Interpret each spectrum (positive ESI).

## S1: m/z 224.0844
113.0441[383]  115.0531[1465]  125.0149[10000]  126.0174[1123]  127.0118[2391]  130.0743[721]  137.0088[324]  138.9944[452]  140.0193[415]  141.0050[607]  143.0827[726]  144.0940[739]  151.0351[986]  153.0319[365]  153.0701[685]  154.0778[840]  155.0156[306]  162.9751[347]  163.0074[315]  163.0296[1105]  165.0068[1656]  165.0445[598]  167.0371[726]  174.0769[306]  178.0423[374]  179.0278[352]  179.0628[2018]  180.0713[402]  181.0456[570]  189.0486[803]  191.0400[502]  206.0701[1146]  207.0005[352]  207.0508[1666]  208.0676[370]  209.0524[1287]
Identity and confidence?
Mass differences fit CH3NO to 179.0628. Tentative formulas, best first: C12H15ClNO+ (42% of fragment height). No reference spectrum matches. tR 522 s.

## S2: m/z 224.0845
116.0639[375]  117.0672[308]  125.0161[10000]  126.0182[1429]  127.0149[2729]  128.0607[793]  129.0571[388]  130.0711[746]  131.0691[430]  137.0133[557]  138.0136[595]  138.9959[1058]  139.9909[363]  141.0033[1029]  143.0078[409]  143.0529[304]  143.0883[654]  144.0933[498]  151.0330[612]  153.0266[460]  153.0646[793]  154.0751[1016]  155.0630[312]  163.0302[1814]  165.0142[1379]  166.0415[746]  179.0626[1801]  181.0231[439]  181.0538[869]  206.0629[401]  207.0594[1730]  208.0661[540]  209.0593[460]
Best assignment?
Mass differences fit NH3 to 207.0594, CH3NO to 179.0626. Tentative formulas, best first: C10H14N3OS+ (49% of fragment height); C12H15ClNO+ (47% of fragment height). If right, neutral C10H13N3OS, [M+H]+. Under C10H14N3OS+: fragment formulas: 207.0594 C10H11N2OS+, 179.0626 C9H11N2S+, 151.0330 C7H7N2S+, 138.9959 C5H3N2OS+, 125.0161 C5H5N2S+. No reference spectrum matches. tR 460 s.

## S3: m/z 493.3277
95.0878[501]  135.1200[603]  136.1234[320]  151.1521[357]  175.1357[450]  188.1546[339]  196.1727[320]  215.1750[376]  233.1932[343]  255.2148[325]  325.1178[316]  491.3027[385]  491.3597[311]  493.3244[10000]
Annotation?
The ion is C30H46NaO4+. This ion alone may not settle the call. tR 442 s.

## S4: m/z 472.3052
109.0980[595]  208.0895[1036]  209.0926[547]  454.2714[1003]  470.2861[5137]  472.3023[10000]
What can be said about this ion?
The ion is C26H43NNaO5+. This scan alone may not settle the call. tR 478 s.

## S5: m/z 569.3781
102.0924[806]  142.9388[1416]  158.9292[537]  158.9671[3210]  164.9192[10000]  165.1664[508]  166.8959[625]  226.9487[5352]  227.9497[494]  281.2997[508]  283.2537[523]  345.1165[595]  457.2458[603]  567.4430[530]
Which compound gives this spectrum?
Tentative composition C33H54NaO6+. This ion alone may not settle the call. Some main peaks are unassigned, so the spectrum may be mixed. tR 568 s.

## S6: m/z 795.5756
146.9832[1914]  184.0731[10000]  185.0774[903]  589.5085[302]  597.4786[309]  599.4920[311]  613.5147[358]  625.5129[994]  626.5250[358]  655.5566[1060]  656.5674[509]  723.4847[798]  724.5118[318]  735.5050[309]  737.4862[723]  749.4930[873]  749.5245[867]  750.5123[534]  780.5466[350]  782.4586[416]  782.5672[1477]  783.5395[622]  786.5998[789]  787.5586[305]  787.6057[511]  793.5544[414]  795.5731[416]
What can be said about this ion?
Tentative composition C45H81NO8P+. tR 463 s.

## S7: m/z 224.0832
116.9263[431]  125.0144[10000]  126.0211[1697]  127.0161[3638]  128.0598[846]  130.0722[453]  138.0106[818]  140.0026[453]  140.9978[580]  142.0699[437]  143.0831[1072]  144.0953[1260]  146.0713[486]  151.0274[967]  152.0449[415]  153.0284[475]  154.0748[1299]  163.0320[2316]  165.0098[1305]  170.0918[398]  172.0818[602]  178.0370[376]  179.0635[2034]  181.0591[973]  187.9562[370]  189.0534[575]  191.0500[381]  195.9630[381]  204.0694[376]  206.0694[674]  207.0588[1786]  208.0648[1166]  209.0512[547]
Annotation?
Mass differences fit NH3 to 207.0588, CH3NO to 179.0635, C3H9N to 165.0098. No confident formula. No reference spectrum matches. tR 491 s.

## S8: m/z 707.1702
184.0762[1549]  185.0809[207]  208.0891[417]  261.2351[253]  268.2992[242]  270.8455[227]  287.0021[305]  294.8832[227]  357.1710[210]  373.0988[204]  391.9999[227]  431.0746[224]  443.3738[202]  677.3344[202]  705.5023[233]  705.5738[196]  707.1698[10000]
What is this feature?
Likely siloxane background ion. This scan alone may not settle the call. tR 516 s.

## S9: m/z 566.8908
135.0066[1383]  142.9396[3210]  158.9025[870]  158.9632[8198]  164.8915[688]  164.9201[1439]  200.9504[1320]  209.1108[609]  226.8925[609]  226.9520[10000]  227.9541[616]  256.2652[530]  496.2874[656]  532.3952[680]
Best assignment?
Reads as salt cluster ion (C8O8F12Na5+). tR 579 s.

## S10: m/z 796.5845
95.0874[312]  120.9713[360]  146.9826[4551] [C4H4O4P+]  164.0094[304]  164.9210[449]  184.0737[10000] [C5H15NO4P+]  185.0772[854]  195.0053[1025] [C5H8O6P+]  591.5449[497]  599.4920[461]  603.5354[761] [C39H71O4+]  604.5435[358]  613.4340[368]  613.5160[639]  614.5354[350]  625.5174[1104]  626.5116[598]  723.4672[337]  737.4914[740]  749.4972[834]  750.5177[632]  751.4987[378]  782.5524[411]  784.5723[373]  786.6060[388]
Best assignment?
Tentative composition C45H83NO8P+. tR 529 s.

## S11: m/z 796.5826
125.0009[367]  146.9822[5791]  164.9240[528]  164.9887[421]  184.0725[10000] [C5H15NO4P+]  185.0761[602]  195.0064[868]  216.9248[400]  339.1959[323]  429.2239[326]  544.2739[390]  599.5021[326]  603.5356[531] [C39H71O4+]  604.5414[400]  613.5101[1611]  625.5007[999]  626.4992[407]  626.5364[481]  655.5540[558]  725.5192[346]  737.4932[801]  738.5135[535] [C41H73NO8P+ loss of C4H10]  749.4991[683]  750.5150[548]  782.5409[377]  786.6014[743]  787.5956[370]  796.5773[844] [precursor]
What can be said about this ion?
Tentative composition C45H83NO8P+. tR 536 s.

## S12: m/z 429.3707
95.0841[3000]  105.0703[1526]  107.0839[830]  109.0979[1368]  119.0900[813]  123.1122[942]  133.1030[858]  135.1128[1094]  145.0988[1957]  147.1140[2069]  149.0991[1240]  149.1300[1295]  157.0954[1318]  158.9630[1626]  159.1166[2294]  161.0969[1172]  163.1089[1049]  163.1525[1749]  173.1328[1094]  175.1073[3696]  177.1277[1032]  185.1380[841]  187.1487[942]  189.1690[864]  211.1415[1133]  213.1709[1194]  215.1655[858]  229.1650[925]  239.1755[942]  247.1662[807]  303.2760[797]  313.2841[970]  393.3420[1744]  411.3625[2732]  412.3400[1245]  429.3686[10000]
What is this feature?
The ion is C29H49O2+. tR 507 s.

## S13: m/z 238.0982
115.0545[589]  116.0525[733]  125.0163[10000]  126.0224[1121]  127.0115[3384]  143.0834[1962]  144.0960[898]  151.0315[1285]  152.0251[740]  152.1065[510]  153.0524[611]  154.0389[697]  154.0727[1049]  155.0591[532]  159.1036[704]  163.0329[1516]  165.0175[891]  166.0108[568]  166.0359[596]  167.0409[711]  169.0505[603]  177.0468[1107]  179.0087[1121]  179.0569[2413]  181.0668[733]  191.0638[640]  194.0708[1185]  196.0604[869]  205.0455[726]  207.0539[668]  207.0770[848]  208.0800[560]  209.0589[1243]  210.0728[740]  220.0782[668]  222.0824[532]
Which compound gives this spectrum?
Tentatively Ketamine, CNC1(c2ccccc2Cl)CCCCC1=O (C13H16ClNO, [M+H]+). tR 473 s.

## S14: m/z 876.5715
146.9824[10000] [C2H5NaO4P+]  164.9166[705]  164.9933[397]  178.1311[340]  200.9506[502]  226.9544[328]  232.9028[393]  465.2341[867]  467.2446[401]  506.3507[405]  524.2901[381]  603.4358[628]  603.5300[2091]  604.5076[580]  606.5486[352]  625.3856[397]  625.5193[5371]  626.4537[409]  626.5263[2512]  627.4687[345]  627.5334[786]  740.5588[349]  749.3849[454]  749.5074[6465]  750.4208[482]  750.5144[2313]  751.4753[563]  751.5168[956]  752.5439[421]  808.1940[580]  808.3954[823]  808.5764[9468]  809.4308[389]  809.5787[4756]  810.5930[1978]  811.5973[385]
Best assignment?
Tentative composition C47H84NNaO10P+. This ion alone may not settle the call. tR 532 s.

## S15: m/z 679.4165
119.0877[109]  149.0242[87] [C8H5O3+]  179.0520[77]  184.0734[113]  201.1656[97] [C15H21+]  208.0894[734]  210.0799[275]  219.1774[223]  269.2249[108]  271.1934[107] [C15H27O4+]  323.1839[136]  339.2190[77] [C19H31O5+]  401.1856[75]  425.2725[76] [C27H37O4+]  429.2872[117]  468.3498[79]  472.2976[82]  544.2458[98]  573.7938[74]  677.3373[86]  677.4257[219]  677.5731[107]  679.4198[10000] [precursor]
Which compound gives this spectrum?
C39H60NaO8+; most likely C39H60O8 as [M+Na]+. No structure assigned. This scan alone may not settle the call. tR 445 s.
Candidates for C39H60O8 [M+Na]+, with the chance of each: CC(C)(C)c1cc(CCC(=O)OCC(CO)(CO)COC(=O)CCc2cc(C(C)(C)C)c(O)c(C(C)(C)C)c2)cc(C(C)(C)C)c1O: 0.35 | not listed: 0.65

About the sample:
Source given for the study: animalia
Acquired on: maXis
Preparation in this study: Bile extracts, positive mode LC-MS/MS on a Bruker maXis instrument.
Run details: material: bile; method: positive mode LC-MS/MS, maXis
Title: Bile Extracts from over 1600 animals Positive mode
